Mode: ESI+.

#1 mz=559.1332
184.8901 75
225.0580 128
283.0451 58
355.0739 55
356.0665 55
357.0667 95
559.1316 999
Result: Reads as siloxane background ion. A better scan would help confirm this. Confidence 0.93. It comes off at 521 s.

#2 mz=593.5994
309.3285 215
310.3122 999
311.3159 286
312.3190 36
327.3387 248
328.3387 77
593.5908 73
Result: Likely CCCCCCCCCCCCCCCCCC(=O)NCCNC(=O)CCCCCCCCCCCCCCCCC or a close isomer (C38H76N2O2, [M+H]+). Class: Fatty Acyls. Confidence 0.75. It comes off at 556 s.
Structure candidates for C38H76N2O2 [M+H]+, most likely first: CCCCCCCCCCCCCCCCCC(=O)NCCNC(=O)CCCCCCCCCCCCCCCCC: 75%; something else: 25%
Peak formulas, by exact mass: 310.3122 C20H40NO+; 327.3387 C20H43N2O+

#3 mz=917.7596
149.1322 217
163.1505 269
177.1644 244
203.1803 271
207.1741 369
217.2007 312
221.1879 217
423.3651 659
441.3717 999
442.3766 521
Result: Composition C60H101O6+; not identified further. It comes off at 460 s.

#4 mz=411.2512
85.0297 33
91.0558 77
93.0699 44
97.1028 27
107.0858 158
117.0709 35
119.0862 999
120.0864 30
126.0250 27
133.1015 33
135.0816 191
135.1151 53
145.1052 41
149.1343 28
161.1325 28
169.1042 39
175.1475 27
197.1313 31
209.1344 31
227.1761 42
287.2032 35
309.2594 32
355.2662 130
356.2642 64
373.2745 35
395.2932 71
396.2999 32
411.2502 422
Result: Composition C24H36NaO4+; not identified further. A better scan would help confirm this. Confidence 0.93. It comes off at 369 s.
Peak formulas, by exact mass: 93.0699 C7H9+; 107.0858 C8H11+; 119.0862 C9H11+; 135.0816 C9H11O+; 411.2502 C24H36NaO4+ (precursor)

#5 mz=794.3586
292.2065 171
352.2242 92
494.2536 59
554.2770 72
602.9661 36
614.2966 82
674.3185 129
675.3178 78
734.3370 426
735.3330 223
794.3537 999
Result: Precursor loses C2H4O2 to 734.3370, C6H12O6 to 614.2966. It comes off at 392 s.

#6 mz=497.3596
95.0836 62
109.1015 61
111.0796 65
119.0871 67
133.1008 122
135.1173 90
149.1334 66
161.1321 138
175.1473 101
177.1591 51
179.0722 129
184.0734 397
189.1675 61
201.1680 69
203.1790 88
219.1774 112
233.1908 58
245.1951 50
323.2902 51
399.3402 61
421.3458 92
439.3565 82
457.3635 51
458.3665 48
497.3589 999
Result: Small ions: 149.1334 C11H17+, 135.1173 C10H15+, 109.1015 C8H13+. It comes off at 404 s.

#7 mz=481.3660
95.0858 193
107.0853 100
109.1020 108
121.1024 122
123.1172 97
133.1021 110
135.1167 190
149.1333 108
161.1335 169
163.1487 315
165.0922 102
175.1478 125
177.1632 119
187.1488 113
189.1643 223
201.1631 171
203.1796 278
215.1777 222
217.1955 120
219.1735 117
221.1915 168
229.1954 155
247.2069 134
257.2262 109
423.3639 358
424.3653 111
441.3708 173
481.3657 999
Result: C30H50NaO3+; most likely C30H50O3 as [M+Na]+. No structure assigned. Confidence 0.86. It comes off at 456 s.
Peak formulas, by exact mass: 95.0858 C7H11+; 107.0853 C8H11+; 109.1020 C8H13+; 121.1024 C9H13+; 123.1172 C9H15+; 133.1021 C10H13+; 135.1167 C10H15+; 149.1333 C11H17+; 161.1335 C12H17+; 163.1487 C12H19+; 165.0922 C10H13O2+; 175.1478 C13H19+; 177.1632 C13H21+; 187.1488 C14H19+; 189.1643 C14H21+; 203.1796 C15H23+; 217.1955 C16H25+; 221.1915 C15H25O+; 229.1954 C17H25+; 247.2069 C17H27O+; 257.2262 C19H29+; 423.3639 C30H47O+ (loss of H3NaO2); 481.3657 C30H50NaO3+ (precursor)

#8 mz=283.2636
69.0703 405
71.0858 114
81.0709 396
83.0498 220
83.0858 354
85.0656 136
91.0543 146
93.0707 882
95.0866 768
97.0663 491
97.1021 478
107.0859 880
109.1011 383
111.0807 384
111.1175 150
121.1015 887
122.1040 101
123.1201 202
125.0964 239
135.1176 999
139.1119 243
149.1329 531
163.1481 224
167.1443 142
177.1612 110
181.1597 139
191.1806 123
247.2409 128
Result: C18H35O2+; most likely C18H34O2 as [M+H]+. No structure assigned. Class: Fatty Acyls. Confidence 0.86. It comes off at 449 s.
Peak formulas, by exact mass: 69.0703 C5H9+; 71.0858 C5H11+; 81.0709 C6H9+; 83.0498 C5H7O+; 83.0858 C6H11+; 85.0656 C5H9O+; 91.0543 C7H7+; 93.0707 C7H9+; 95.0866 C7H11+; 97.1021 C7H13+; 107.0859 C8H11+; 109.1011 C8H13+; 111.0807 C7H11O+; 111.1175 C8H15+; 121.1015 C9H13+; 125.0964 C8H13O+; 135.1176 C10H15+; 139.1119 C9H15O+; 149.1329 C11H17+; 167.1443 C11H19O+; 181.1597 C12H21O+

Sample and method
Species: Acinonyx jubatus
MS platform: maXis
Study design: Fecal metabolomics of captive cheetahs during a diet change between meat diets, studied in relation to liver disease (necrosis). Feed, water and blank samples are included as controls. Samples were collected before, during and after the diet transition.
This injection: material: feces; treatment: original diet (Special Beef); health: healthy; method: C18 positive ESI maXis
Study: SEED - Cheetah diet / liver necrosis study -- data with LC RT shift
